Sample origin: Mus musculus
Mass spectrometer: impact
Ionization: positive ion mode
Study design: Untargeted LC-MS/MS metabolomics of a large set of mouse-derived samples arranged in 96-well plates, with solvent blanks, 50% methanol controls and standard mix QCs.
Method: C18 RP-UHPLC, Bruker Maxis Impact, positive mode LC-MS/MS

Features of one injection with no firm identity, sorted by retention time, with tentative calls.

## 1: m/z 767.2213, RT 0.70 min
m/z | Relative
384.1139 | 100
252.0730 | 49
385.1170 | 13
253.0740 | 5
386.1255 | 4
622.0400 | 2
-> [2M+H]+ of C14H17N5O8; best candidate, uncertain: S-N6-succinyladenosine, O=C(O)CC(Nc1ncnc2c1ncn2C1OC(CO)C(O)C1O)C(=O)O. Another ion of the same compound would help confirm this. (p = 0.51)

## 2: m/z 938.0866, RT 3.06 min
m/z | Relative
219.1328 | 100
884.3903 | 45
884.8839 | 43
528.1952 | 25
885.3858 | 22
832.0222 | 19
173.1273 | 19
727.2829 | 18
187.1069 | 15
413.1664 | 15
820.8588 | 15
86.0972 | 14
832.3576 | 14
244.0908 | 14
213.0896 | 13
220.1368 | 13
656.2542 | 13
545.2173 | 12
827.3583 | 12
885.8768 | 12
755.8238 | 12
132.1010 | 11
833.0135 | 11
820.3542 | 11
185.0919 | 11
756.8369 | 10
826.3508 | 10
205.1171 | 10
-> By mass alone: 86.0972 C5H12N+. Formula: undetermined. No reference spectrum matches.

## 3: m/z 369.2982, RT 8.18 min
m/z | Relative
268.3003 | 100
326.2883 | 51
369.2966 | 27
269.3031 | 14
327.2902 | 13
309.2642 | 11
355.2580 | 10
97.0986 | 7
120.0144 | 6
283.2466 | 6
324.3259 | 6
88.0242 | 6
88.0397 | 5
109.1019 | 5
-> By mass alone: 109.1019 C8H13+, 88.0397 C3H6NO2+. Formula: undetermined. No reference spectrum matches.

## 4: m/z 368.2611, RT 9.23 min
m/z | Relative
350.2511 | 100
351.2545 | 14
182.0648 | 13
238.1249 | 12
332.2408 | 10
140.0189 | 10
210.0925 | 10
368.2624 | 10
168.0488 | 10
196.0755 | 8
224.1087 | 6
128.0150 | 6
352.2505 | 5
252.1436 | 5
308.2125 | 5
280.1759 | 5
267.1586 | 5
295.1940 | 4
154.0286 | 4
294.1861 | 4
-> Neutral losses: H2O to 350.2511, 2 H2O to 332.2408. Tentative formulas, best first: C21H38NO2S+ (37% of fragment height). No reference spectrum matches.
